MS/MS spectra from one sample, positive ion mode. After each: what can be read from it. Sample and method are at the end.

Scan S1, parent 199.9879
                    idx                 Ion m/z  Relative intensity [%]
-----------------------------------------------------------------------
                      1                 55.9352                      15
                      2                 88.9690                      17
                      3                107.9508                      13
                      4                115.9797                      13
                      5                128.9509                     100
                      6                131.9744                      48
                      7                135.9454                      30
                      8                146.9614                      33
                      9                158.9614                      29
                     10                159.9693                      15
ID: Likely inorganic or metal-containing ion. (p = 0.80). It comes off at 8.4 min.

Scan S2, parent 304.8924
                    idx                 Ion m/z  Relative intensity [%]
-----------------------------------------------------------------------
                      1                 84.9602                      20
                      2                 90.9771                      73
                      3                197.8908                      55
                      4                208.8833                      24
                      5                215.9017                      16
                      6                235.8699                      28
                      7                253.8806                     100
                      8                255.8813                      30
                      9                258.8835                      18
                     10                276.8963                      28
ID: Likely inorganic or metal-containing ion. (p = 0.80). It comes off at 8.4 min.

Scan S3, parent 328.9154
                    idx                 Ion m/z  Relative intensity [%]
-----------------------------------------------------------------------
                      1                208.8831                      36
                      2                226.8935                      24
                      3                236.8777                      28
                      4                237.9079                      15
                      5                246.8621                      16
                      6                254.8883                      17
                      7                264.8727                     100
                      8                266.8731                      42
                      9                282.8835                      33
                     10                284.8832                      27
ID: Likely inorganic or metal-containing ion. (p = 0.80). It comes off at 8.4 min.

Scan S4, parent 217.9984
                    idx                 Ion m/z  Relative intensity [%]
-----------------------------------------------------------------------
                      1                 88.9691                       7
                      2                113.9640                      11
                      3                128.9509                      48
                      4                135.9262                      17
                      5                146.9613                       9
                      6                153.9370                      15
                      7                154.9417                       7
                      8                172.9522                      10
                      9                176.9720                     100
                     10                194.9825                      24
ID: Likely inorganic or metal-containing ion. (p = 0.80). It comes off at 8.4 min.

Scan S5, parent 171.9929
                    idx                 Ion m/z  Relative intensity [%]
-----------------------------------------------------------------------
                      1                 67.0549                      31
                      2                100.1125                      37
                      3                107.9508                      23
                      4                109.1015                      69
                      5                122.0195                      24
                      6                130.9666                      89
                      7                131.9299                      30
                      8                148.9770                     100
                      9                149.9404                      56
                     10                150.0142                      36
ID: Reads as iron adduct ion (FeC4H8N2O2+). (p = 0.95). It comes off at 8.4 min.

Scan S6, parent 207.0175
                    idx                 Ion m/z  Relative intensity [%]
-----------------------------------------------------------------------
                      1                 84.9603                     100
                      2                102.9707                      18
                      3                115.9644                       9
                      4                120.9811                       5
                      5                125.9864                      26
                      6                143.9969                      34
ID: Likely inorganic or metal-containing ion. (p = 0.80). It comes off at 8.4 min.

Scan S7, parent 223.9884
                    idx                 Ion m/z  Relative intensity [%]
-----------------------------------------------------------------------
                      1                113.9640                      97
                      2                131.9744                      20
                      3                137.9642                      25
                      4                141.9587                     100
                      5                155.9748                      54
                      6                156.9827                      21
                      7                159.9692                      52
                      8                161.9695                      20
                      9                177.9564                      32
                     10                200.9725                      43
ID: Likely inorganic or metal-containing ion. (p = 0.80). It comes off at 8.5 min.

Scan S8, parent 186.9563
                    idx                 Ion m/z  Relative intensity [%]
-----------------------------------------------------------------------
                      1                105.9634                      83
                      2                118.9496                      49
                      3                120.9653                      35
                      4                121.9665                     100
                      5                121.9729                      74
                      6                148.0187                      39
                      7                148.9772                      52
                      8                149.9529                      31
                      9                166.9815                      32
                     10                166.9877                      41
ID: Likely inorganic or metal-containing ion. (p = 0.80). It comes off at 8.5 min.

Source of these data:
MS platform: Q Exactive
Study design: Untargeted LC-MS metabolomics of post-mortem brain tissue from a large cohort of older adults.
This injection: run type: blank
Project: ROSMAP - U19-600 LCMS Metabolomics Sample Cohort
